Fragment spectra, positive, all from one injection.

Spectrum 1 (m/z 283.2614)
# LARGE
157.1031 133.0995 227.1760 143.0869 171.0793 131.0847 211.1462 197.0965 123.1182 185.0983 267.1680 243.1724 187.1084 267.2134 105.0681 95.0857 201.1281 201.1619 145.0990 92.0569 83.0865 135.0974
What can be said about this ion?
Tentative composition C18H35O2+. A better scan would help confirm this. Much of the strong signal is not assigned to this ion. Retention 8.0 min.

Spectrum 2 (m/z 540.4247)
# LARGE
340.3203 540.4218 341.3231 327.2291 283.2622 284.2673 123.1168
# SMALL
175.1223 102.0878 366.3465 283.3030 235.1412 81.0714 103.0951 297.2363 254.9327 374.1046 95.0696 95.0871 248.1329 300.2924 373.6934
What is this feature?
Tentative composition C31H58NO6+. A better scan would help confirm this. Retention 7.5 min.
Assigned peaks: 81.0714 = C6H9+; 95.0871 = C7H11+; 123.1168 = C9H15+; 283.2622 = C18H35O2+; 283.3030 = C19H39O+; 300.2924 = C18H38NO2+; 340.3203 = C21H42NO2+; 540.4218 = C31H58NO6+ (precursor)

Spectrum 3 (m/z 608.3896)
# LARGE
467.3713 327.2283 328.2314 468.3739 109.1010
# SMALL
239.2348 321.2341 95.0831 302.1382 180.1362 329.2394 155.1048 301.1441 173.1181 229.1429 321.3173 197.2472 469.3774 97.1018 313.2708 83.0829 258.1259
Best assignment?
Likely the lipid PE 25:1;O (C30H58NO9P, [M+H]+). Retention 7.6 min.
Assigned peaks: 97.1018 = C7H13+; 109.1010 = C8H13+; 173.1181 = C9H17O3+; 229.1429 = C12H21O4+; 239.2348 = C16H31O+; 313.2708 = C19H37O3+; 321.3173 = C22H41O+; 467.3713 = C28H51O5+

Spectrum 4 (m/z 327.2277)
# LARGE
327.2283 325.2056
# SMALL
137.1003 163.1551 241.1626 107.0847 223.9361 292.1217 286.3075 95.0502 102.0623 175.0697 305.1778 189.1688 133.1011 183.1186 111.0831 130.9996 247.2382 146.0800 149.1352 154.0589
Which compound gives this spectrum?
Ion formula C20H32NaO2+; adduct and structure open. Another ion of the same compound would help confirm this. Retention 7.9 min.

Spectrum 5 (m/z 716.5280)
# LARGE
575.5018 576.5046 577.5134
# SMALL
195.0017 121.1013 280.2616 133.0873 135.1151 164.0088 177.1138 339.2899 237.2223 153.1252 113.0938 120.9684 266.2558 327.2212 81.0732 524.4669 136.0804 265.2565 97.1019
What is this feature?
Likely formula C39H74NO8P ([M+H]+, ion C39H75NO8P+). Class: Glycerophospholipids. Retention 7.9 min.
Assigned peaks: 97.1019 = C7H13+; 120.9684 = C2H2O4P+; 121.1013 = C9H13+; 135.1151 = C10H15+; 237.2223 = C16H29O+; 280.2616 = C18H34NO+; 339.2899 = C21H39O3+; 524.4669 = C32H62NO4+; 575.5018 = C37H67O4+

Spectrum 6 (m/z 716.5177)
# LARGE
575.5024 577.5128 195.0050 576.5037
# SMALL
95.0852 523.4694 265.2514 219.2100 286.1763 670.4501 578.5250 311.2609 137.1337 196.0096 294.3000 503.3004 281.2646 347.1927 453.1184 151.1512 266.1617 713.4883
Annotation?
Likely the lipid PE 34:2 (C39H74NO8P, [M+H]+). Retention 7.9 min.
Assigned peaks: 95.0852 = C7H11+; 137.1337 = C10H17+; 195.0050 = C5H8O6P+; 219.2100 = C16H27+; 265.2514 = C18H33O+; 286.1763 = C11H29NO5P+; 575.5024 = C37H67O4+

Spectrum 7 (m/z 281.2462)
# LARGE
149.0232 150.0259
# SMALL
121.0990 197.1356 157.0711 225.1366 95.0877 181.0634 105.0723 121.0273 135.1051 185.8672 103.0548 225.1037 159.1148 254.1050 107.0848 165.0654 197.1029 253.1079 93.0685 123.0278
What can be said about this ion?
Tentative composition C18H33O2+. A better scan would help confirm this. Much of the strong signal is not assigned to this ion. Retention 7.4 min.

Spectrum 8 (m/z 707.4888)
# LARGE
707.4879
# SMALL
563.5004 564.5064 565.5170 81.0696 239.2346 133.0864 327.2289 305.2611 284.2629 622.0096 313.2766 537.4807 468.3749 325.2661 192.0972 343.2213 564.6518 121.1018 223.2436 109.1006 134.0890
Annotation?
Low-mass fragments fit 121.1018 C9H13+. Formula candidates: C37H72O10P+ (score 0.08, explains 92%). Retention 7.5 min.

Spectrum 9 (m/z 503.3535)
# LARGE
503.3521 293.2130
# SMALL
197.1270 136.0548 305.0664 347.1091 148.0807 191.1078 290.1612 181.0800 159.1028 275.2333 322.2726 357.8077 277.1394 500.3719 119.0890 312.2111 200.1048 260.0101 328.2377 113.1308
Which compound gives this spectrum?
Tentative composition C25H52NaO8+. Another ion of the same compound would help confirm this. Retention 7.0 min.

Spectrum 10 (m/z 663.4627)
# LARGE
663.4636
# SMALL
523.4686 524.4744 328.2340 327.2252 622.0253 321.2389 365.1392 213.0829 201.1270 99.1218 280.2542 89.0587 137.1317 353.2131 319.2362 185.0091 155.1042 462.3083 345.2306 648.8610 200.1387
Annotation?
Tentative composition C33H68NaO11+. Another ion of the same compound would help confirm this. Retention 7.6 min.
Assigned peaks: 89.0587 = C4H9O2+; 155.1042 = C7H16NaO2+; 185.0091 = C7H5O6+; 345.2306 = C18H33O6+; 365.1392 = C13H26NaO10+; 523.4686 = C31H64NaO4+; 663.4636 = C33H68NaO11+ (precursor)

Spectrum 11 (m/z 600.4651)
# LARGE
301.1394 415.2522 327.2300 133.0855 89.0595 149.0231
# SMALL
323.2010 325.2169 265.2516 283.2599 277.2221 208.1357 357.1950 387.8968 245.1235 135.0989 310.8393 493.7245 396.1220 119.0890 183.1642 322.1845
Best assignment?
Ion formula C30H66NO10+; adduct and structure open. A better scan would help confirm this. Retention 7.2 min.
Assigned peaks: 89.0595 = C4H9O2+; 133.0855 = C6H13O3+; 149.0231 = C8H5O3+; 208.1357 = C12H18NO2+; 265.2516 = C18H33O+; 322.1845 = C14H28NO7+; 325.2169 = C22H29O2+; 327.2300 = C22H31O2+; 415.2522 = C18H39O10+

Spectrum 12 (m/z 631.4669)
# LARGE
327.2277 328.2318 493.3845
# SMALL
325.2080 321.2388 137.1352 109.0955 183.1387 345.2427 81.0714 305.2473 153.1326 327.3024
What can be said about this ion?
Tentative composition C40H64NaO4+. A better scan would help confirm this. Retention 7.4 min.
Assigned peaks: 81.0714 = C6H9+; 183.1387 = C11H19O2+; 321.2388 = C18H34NaO3+; 327.2277 = C20H32NaO2+; 493.3845 = C37H49+

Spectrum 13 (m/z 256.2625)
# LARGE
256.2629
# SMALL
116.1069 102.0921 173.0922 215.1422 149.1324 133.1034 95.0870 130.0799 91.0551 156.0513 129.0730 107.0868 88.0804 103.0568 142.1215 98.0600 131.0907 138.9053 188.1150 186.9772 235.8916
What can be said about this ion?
Tentative composition C16H34NO+. A better scan would help confirm this. Retention 8.0 min.

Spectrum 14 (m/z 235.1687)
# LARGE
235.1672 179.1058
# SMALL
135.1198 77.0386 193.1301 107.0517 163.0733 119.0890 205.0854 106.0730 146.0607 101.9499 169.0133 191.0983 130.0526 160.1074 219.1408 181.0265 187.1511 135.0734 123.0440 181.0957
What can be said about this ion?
Tentative composition C15H23O2+. Retention 6.7 min.

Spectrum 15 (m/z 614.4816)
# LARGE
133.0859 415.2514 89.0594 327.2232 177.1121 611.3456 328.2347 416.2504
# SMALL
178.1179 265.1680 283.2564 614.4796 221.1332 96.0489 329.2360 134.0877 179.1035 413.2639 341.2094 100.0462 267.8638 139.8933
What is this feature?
Tentative composition C31H68NO10+. Retention 7.6 min.
Assigned peaks: 89.0594 = C4H9O2+; 133.0859 = C6H13O3+; 177.1121 = C8H17O4+; 221.1332 = C17H17+; 415.2514 = C18H39O10+; 416.2504 = C17H38NO10+; 614.4796 = C31H68NO10+ (precursor)

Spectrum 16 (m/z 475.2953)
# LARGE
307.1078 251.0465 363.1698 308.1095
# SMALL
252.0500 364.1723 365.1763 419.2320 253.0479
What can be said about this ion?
Likely formula C28H43O4P ([M+H]+, ion C28H44O4P+). Class: Organic phosphoric acids and derivatives. Retention 8.0 min.
Chance of each structure for C28H43O4P [M+H]+: bis(2,4-ditert-butylphenyl) hydrogen phosphate, CC(C)(C)c1ccc(OP(=O)(O)Oc2ccc(C(C)(C)C)cc2C(C)(C)C)c(C(C)(C)C)c1: 0.30; bis(2,6-ditert-butylphenyl) hydrogen phosphate, CC(C)(C)c1cccc(C(C)(C)C)c1OP(=O)(O)Oc1c(C(C)(C)C)cccc1C(C)(C)C: 0.07; CC(C)(C)CC(C)(C)c1ccc(OP(=O)(O)Oc2ccc(C(C)(C)CC(C)(C)C)cc2)cc1: 0.04; bis(3,5-ditert-butylphenyl) hydrogen phosphate, CC(C)(C)c1cc(OP(=O)(O)Oc2cc(C(C)(C)C)cc(C(C)(C)C)c2)cc(C(C)(C)C)c1: 0.03; something else: 0.56
Assigned peaks: 307.1078 = C16H20O4P+; 363.1698 = C20H28O4P+; 419.2320 = C24H36O4P+

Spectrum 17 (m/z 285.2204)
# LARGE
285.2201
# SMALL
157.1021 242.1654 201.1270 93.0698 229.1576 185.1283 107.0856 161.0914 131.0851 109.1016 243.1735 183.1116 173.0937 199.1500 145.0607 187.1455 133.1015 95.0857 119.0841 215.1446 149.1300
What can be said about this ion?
Tentative composition C20H29O+. Retention 7.8 min.
Assigned peaks: 93.0698 = C7H9+; 95.0857 = C7H11+; 107.0856 = C8H11+; 109.1016 = C8H13+; 119.0841 = C9H11+; 131.0851 = C10H11+; 133.1015 = C10H13+; 157.1021 = C12H13+; 199.1500 = C15H19+; 201.1270 = C14H17O+; 215.1446 = C15H19O+; 229.1576 = C16H21O+; 243.1735 = C17H23O+; 285.2201 = C20H29O+ (precursor)

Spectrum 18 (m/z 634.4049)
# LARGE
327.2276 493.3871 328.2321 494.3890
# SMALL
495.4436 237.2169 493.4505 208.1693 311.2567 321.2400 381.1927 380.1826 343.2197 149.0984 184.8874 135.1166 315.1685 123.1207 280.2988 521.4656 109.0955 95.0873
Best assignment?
Tentative composition C32H61NO9P+. A better scan would help confirm this. Retention 7.5 min.
Assigned peaks: 95.0873 = C7H11+; 135.1166 = C10H15+; 208.1693 = C13H22NO+; 280.2988 = C19H38N+; 311.2567 = C19H35O3+; 321.2400 = C20H33O3+; 380.1826 = C16H31NO7P+; 493.3871 = C30H53O5+; 495.4436 = C31H59O4+

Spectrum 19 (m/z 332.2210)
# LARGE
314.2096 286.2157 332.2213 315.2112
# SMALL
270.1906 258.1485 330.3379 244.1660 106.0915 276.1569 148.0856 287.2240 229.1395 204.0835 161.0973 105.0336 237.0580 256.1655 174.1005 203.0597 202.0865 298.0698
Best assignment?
Tentative composition C20H30NO3+. Retention 6.8 min.
Assigned peaks: 105.0336 = C7H5O+; 161.0973 = C11H13O+; 202.0865 = C12H12NO2+; 258.1485 = C16H20NO2+; 276.1569 = C16H22NO3+; 286.2157 = C19H28NO+; 314.2096 = C20H28NO2+; 332.2213 = C20H30NO3+ (precursor)

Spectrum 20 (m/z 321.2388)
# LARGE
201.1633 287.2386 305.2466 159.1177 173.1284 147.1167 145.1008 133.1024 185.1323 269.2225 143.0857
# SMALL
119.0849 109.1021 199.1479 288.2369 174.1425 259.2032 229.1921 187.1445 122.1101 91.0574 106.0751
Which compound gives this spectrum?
Tentative composition C20H33O3+. A better scan would help confirm this. Retention 7.4 min.
Assigned peaks: 109.1021 = C8H13+; 119.0849 = C9H11+; 133.1024 = C10H13+; 143.0857 = C11H11+; 145.1008 = C11H13+; 147.1167 = C11H15+; 159.1177 = C12H15+; 201.1633 = C15H21+; 259.2032 = C18H27O+

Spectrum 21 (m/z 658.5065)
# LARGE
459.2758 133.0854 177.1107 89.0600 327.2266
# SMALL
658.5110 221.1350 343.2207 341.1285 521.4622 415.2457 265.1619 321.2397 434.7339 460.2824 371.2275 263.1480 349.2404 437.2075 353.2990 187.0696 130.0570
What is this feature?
Likely formula C33H68O11 ([M+NH4]+, ion C33H72NO11+). A better scan would help confirm this. Retention 7.6 min.
Chance of each structure for C33H68O11 [M+NH4]+: C13-Alcohol-10-ethoxylate, CCCCCCCCCCCCCOCCOCCOCCOCCOCCOCCOCCOCCOCCOCCO: 0.19; something else: 0.81
Assigned peaks: 89.0600 = C4H9O2+; 133.0854 = C6H13O3+; 177.1107 = C8H17O4+; 221.1350 = C17H17+; 263.1480 = C12H23O6+; 321.2397 = C20H33O3+; 371.2275 = C16H35O9+; 459.2758 = C20H43O11+; 658.5110 = C33H72NO11+ (precursor)

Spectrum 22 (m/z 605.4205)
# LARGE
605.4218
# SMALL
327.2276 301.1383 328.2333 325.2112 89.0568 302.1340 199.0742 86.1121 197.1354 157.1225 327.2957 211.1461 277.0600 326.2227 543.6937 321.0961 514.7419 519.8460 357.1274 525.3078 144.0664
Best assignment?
Tentatively Polidocanol, CCCCCCCCCCCCOCCOCCOCCOCCOCCOCCOCCOCCOCCO or a related isomer (C30H62O10, [M+Na]+). Another ion of the same compound would help confirm this. Retention 7.2 min.
Assigned peaks: 157.1225 = C9H17O2+; 605.4218 = C30H62NaO10+ (precursor)

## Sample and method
Source given for the study: environmental samples
MS platform: maXis
Preparation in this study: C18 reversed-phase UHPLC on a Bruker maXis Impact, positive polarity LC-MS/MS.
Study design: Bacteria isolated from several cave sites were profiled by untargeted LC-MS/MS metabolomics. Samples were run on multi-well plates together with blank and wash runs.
Material: bacterial isolate
Setting: cave
Data set: Cave Bacteria Metabolic Profiling
